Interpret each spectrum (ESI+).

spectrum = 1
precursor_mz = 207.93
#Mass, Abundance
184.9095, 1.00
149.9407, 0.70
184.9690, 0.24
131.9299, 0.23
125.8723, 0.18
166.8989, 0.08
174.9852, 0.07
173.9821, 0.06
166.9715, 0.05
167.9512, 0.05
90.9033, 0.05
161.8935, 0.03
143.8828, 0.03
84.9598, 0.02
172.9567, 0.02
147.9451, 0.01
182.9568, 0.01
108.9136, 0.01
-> Reads as inorganic or metal-containing ion. Eluted at 44 s.

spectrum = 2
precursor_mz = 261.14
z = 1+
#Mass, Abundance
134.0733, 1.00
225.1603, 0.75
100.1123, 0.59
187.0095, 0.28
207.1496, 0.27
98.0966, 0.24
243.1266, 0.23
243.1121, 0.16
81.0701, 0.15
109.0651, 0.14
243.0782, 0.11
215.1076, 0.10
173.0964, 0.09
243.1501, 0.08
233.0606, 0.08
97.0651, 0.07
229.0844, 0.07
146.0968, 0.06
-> Low-mass fragments fit 100.1123 C6H14N+, 98.0966 C6H12N+, 81.0701 C6H9+. Eluted at 218 s.

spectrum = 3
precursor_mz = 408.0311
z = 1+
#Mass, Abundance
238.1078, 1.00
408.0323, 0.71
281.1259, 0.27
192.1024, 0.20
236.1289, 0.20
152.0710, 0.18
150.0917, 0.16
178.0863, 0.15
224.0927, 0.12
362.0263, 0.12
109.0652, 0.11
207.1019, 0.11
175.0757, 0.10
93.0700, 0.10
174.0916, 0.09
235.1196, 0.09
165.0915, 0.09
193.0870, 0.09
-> Low-mass fragments fit 152.0710 C8H10NO2+, 150.0917 C9H12NO+, 109.0652 C7H9O+, 93.0700 C7H9+. Eluted at 237 s.

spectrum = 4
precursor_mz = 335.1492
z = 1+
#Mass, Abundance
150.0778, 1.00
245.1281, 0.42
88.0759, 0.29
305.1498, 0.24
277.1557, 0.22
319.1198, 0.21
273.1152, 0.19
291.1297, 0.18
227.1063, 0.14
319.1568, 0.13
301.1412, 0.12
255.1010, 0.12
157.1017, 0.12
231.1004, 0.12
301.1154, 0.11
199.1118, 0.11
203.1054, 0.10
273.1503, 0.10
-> Low-mass fragments fit 157.1017 C12H13+, 88.0759 C4H10NO+. Eluted at 257 s.

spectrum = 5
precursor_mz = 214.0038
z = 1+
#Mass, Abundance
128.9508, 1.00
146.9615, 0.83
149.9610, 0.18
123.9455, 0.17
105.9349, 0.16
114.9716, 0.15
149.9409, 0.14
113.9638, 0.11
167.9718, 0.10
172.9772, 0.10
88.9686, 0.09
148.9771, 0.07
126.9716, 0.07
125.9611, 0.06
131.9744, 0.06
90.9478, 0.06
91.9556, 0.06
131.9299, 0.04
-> Reads as inorganic or metal-containing ion. Eluted at 45 s.

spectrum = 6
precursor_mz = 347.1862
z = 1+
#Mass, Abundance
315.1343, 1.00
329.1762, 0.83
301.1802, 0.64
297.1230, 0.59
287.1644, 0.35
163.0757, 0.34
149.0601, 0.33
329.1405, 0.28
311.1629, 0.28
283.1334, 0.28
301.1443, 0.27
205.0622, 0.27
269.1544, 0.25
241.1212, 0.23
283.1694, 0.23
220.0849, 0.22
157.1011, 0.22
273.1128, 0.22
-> Low-mass fragments fit 157.1011 C12H13+. Eluted at 276 s.

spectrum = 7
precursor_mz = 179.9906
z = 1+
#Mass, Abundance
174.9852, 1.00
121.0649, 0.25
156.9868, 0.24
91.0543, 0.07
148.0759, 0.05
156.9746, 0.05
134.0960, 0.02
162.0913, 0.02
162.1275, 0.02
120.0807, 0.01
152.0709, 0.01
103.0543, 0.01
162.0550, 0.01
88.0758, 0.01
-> Unassigned. Eluted at 101 s.

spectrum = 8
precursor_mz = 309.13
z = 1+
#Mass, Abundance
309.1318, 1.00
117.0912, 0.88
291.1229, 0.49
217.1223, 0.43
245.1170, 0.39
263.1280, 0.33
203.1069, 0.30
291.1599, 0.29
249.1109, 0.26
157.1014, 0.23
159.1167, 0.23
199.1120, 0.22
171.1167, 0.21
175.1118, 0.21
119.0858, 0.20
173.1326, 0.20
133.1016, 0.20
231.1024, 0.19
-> Low-mass fragments fit 171.1167 C13H15+, 159.1167 C12H15+, 157.1014 C12H13+, 133.1016 C10H13+, 119.0858 C9H11+, 117.0912 C6H13O2+. Eluted at 321 s.

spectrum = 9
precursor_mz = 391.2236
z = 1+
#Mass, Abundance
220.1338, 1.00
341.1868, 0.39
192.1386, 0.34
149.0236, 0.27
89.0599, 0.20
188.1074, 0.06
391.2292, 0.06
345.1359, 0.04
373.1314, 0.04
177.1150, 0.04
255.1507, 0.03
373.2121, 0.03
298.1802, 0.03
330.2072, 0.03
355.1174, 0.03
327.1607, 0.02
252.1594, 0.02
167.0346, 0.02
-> Low-mass fragments fit 89.0599 C4H9O2+. Often a marker: 89.0599 (polyethylene glycol unit); isomers are possible. Eluted at 247 s.

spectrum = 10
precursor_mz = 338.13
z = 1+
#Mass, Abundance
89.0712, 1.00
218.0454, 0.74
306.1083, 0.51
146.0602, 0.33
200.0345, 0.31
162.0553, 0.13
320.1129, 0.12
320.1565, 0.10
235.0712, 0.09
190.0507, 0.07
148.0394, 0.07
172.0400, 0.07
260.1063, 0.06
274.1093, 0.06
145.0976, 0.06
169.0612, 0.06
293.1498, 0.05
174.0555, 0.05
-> Low-mass fragments fit 169.0612 C7H9N2O3+, 145.0976 C6H13N2O2+, 89.0712 C3H9N2O+. Eluted at 183 s.

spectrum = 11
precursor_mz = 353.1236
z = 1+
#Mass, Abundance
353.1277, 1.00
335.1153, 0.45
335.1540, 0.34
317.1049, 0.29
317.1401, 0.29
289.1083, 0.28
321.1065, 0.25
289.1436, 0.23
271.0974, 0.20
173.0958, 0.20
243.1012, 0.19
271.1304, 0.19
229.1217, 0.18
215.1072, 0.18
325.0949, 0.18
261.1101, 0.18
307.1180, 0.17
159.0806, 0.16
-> Unassigned. Eluted at 239 s.

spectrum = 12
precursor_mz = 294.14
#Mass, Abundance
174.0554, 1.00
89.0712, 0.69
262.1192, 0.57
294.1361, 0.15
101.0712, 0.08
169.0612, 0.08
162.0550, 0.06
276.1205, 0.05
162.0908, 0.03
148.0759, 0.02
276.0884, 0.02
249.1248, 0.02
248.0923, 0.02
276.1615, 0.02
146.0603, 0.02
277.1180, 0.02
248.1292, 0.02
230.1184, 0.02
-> Low-mass fragments fit 101.0712 C4H9N2O+, 89.0712 C3H9N2O+. Eluted at 188 s.

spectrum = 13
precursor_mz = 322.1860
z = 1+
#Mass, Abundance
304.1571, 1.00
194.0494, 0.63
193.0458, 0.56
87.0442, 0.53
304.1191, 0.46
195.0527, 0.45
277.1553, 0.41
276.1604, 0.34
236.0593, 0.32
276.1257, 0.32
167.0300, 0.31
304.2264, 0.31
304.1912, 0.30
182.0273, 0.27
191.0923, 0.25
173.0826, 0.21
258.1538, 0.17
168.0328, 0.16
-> Low-mass fragments fit 87.0442 C4H7O2+. Eluted at 299 s.

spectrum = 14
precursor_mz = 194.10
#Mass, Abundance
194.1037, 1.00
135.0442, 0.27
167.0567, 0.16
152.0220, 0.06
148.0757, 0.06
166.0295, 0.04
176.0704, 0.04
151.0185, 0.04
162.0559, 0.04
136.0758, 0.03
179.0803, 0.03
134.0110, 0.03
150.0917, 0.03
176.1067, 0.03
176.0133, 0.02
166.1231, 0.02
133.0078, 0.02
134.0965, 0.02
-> Low-mass fragments fit 134.0965 C9H12N+. Eluted at 195 s.

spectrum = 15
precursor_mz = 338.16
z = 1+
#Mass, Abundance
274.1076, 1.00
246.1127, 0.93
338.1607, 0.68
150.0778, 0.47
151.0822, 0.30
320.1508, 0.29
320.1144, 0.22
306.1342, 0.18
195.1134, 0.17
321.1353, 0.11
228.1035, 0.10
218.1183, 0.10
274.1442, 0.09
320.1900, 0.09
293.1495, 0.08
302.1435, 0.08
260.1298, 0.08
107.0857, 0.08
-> Low-mass fragments fit 107.0857 C8H11+. Eluted at 260 s.

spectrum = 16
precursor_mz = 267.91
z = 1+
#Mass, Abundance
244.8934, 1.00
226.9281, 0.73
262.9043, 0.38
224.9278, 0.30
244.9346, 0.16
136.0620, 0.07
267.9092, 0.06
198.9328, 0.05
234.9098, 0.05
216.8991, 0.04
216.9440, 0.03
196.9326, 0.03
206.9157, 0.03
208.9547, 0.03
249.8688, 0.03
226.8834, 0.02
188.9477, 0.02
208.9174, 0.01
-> Reads as inorganic or metal-containing ion. Eluted at 37 s.

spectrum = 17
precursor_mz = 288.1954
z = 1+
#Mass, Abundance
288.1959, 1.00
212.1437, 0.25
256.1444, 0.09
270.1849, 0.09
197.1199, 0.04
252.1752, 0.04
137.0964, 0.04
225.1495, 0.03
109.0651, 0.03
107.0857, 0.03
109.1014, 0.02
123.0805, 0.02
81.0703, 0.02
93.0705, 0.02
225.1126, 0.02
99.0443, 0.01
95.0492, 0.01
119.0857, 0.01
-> Low-mass fragments fit 137.0964 C9H13O+, 123.0805 C8H11O+, 109.1014 C8H13+, 109.0651 C7H9O+, 107.0857 C8H11+, 93.0705 C7H9+, 81.0703 C6H9+. Eluted at 315 s.

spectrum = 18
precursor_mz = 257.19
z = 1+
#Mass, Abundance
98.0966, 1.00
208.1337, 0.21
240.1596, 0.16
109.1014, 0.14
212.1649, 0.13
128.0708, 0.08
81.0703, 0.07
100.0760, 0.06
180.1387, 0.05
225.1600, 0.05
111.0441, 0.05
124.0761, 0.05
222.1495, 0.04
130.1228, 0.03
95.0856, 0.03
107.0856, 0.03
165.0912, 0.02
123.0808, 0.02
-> Low-mass fragments fit 109.1014 C8H13+, 81.0703 C6H9+. Eluted at 263 s.

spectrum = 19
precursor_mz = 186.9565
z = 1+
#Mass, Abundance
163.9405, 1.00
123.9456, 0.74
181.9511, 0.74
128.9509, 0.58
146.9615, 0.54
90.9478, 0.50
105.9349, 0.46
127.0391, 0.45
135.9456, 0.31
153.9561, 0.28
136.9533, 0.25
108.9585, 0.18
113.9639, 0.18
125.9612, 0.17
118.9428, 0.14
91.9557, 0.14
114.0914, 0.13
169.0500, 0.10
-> Reads as inorganic or metal-containing ion. Eluted at 135 s.

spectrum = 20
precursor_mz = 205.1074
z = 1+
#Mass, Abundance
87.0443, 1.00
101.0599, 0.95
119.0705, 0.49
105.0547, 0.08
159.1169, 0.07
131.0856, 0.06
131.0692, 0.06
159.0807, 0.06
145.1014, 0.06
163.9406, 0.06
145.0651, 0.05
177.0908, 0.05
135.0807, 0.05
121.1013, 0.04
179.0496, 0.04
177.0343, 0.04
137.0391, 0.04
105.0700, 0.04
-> Low-mass fragments fit 119.0705 C5H11O3+, 105.0547 C4H9O3+, 101.0599 C5H9O2+, 87.0443 C4H7O2+. Eluted at 268 s.

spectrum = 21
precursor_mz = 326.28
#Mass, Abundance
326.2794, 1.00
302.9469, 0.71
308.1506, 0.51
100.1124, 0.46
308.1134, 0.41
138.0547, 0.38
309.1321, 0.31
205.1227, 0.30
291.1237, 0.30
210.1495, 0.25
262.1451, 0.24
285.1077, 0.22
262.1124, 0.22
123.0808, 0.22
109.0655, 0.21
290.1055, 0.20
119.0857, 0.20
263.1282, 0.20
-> Low-mass fragments fit 123.0808 C8H11O+, 119.0857 C9H11+, 109.0655 C7H9O+, 100.1124 C6H14N+. Eluted at 278 s.

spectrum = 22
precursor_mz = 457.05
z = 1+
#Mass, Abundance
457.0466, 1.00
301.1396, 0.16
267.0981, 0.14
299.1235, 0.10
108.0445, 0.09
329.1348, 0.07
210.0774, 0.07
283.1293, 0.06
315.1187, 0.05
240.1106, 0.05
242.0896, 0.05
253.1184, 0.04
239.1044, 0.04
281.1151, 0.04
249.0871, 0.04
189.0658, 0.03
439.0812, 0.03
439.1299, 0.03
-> Low-mass fragments fit 108.0445 C6H6NO+. Eluted at 166 s.

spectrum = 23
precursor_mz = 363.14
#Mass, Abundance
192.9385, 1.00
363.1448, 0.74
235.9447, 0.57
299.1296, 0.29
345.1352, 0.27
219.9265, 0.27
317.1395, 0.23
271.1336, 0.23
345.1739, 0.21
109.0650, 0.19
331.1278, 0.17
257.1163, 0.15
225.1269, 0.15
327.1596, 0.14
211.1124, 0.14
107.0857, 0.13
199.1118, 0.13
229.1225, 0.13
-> Low-mass fragments fit 109.0650 C7H9O+, 107.0857 C8H11+. Eluted at 293 s.

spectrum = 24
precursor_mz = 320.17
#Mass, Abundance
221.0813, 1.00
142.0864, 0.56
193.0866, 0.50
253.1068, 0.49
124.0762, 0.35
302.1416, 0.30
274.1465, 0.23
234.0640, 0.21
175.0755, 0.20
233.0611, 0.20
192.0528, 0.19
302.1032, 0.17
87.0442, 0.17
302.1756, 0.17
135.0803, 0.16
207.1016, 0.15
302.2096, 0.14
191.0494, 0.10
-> Low-mass fragments fit 142.0864 C7H12NO2+, 124.0762 C7H10NO+, 87.0442 C4H7O2+. Eluted at 299 s.

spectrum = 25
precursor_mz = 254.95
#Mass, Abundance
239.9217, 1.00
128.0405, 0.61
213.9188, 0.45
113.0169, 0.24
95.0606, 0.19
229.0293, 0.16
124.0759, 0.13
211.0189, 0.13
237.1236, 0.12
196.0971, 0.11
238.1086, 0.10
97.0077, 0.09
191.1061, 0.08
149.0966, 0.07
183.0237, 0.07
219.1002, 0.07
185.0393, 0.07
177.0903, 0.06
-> Not annotated. Eluted at 201 s.

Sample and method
Source given for the study: Pseudonitzschia
Instrument: Q-Exactive
Setting: coastal seawater site
Extract: unfiltered
Material: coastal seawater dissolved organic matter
Project: Pseudonitzschia Metabolomes
Accession: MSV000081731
